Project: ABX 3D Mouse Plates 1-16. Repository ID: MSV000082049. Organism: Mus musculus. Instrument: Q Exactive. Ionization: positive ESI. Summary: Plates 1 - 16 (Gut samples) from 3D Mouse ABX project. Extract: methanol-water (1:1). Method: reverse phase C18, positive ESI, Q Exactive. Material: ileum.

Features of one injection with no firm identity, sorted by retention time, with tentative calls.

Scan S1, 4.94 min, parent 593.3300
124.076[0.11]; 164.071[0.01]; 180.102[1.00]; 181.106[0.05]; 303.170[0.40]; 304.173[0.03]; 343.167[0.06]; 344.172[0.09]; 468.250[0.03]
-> Ion formula C27H54KO11+; adduct and structure open. Another ion of the same compound would help confirm this. Much of the strong signal is not assigned to this ion.

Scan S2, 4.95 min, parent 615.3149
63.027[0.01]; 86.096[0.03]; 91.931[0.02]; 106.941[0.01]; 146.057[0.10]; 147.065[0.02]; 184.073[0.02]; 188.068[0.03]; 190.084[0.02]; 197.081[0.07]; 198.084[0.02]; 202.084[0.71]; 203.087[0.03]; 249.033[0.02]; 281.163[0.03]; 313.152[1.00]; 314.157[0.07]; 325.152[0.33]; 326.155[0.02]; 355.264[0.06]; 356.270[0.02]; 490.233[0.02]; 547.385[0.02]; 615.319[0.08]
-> Likely Urobilinogen, CCC1=C(C)C(Cc2[nH]c(Cc3[nH]c(CC4NC(=O)C(C)=C4CC)c(C)c3CCC(=O)O)c(CCC(=O)O)c2C)NC1=O (C33H44N4O6, [M+Na]+). Likely class: Tetrapyrroles and derivatives.
Structure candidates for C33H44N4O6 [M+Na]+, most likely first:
0.73 Urobilinogen, CCC1=C(C)C(Cc2[nH]c(Cc3[nH]c(CC4NC(=O)C(C)=C4CC)c(C)c3CCC(=O)O)c(CCC(=O)O)c2C)NC1=O
0.08 CCC1=C(C)C(Cc2[nH]c(Cc3[nH]c(CC4NC(=O)C(CC)=C4C)c(C)c3CCC(=O)O)c(CCC(=O)O)c2C)NC1=O
0.19 not listed
Peak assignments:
615.319 = C33H44N4NaO6+ precursor
355.264 = C24H35O2+
325.152 = C17H22N2NaO3+
202.084 = C10H13NNaO2+
197.081 = C10H13O4+
146.057 = C7H9NNaO+

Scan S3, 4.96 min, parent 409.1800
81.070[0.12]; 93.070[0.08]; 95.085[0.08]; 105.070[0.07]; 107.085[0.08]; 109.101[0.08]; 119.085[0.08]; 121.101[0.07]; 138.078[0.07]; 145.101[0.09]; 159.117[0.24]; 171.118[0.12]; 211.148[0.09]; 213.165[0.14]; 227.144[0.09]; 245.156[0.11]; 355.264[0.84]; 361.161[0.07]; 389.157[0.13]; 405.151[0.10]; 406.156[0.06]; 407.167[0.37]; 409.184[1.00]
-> By mass alone: 171.118 C13H15+, 159.117 C12H15+, 121.101 C9H13+, 119.085 C9H11+, 109.101 C8H13+, 107.085 C8H11+, 105.070 C8H9+, 95.085 C7H11+, 93.070 C7H9+, 81.070 C6H9+. No confident formula. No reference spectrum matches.

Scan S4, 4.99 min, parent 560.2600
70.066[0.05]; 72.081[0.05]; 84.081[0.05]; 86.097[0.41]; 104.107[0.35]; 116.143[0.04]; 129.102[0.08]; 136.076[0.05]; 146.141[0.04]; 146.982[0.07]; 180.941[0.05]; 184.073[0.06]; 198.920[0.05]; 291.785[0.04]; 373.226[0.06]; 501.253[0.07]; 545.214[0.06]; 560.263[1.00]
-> By mass alone: 136.076 C8H10NO+, 104.107 C5H14NO+, 86.097 C5H12N+, 84.081 C5H10N+, 72.081 C4H10N+, 70.066 C4H8N+. Possible markers: 104.107 (choline). Ranked ion formulas (unconfirmed): C28H38N3O9+ 0.16. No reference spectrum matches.

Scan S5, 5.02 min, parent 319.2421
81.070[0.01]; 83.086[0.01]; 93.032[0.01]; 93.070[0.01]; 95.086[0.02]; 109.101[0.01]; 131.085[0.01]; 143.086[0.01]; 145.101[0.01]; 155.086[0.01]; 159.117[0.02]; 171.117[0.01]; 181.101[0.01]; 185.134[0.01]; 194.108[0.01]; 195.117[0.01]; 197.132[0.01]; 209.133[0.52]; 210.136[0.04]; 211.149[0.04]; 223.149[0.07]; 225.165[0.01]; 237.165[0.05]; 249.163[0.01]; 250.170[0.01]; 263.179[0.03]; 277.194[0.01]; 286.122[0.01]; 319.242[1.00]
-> Best ion formula, uncertain: C24H31+.
Peak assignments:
319.242 = C24H31+ precursor
263.179 = C20H23+ loss of C4H8
237.165 = C18H21+ loss of C6H10
223.149 = C17H19+ loss of C7H12
211.149 = C16H19+
209.133 = C16H17+
95.086 = C7H11+

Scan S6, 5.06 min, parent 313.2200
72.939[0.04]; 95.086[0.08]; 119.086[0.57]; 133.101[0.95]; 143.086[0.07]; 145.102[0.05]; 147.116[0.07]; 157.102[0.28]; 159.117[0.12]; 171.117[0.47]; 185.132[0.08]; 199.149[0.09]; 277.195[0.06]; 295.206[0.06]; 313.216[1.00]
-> Ranked ion formulas (unconfirmed): C18H33O2S+ 0.53. Under C18H33O2S+: main product ions: 199.149 C15H19+, 171.117 C13H15+, 159.117 C12H15+, 157.102 C12H13+, 147.116 C11H15+, 145.102 C11H13+, 143.086 C11H11+, 133.101 C10H13+, 119.086 C9H11+, 95.086 C7H11+. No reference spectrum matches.

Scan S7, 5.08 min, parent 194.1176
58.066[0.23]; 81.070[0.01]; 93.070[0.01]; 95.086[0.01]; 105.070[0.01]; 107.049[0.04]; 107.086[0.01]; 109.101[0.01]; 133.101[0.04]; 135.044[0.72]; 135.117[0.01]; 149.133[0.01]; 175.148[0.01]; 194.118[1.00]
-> [M]+ of C11H16NO2; best candidate, uncertain: (4-carboxyphenyl)methyl-trimethylazanium, C[N+](C)(C)Cc1ccc(C(=O)O)cc1.
Structure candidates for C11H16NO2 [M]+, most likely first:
0.57 (4-carboxyphenyl)methyl-trimethylazanium, C[N+](C)(C)Cc1ccc(C(=O)O)cc1
0.06 (3-carboxyphenyl)methyl-trimethylazanium, C[N+](C)(C)Cc1cccc(C(=O)O)c1
0.37 not listed
Peak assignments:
194.118 = C11H16NO2+ precursor
135.044 = C8H7O2+ loss of C3H9N
133.101 = C10H13+ loss of CH3NO2
107.049 = C7H7O+ loss of C4H9NO
58.066 = C3H8N+

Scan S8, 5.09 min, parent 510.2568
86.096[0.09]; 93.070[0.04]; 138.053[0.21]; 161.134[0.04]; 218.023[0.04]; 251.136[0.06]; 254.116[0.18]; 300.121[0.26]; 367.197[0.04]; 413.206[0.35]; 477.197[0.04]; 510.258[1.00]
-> Likely formula C26H37N3O6 ([M+Na]+, ion C26H37N3NaO6+).
Peak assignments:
510.258 = C26H37N3NaO6+ precursor
413.206 = C21H30N2NaO5+ loss of C5H7NO
300.121 = C15H19NNaO4+
254.116 = C14H17NNaO2+
251.136 = C11H20N2NaO3+
138.053 = C5H9NNaO2+
93.070 = C7H9+
86.096 = C5H12N+
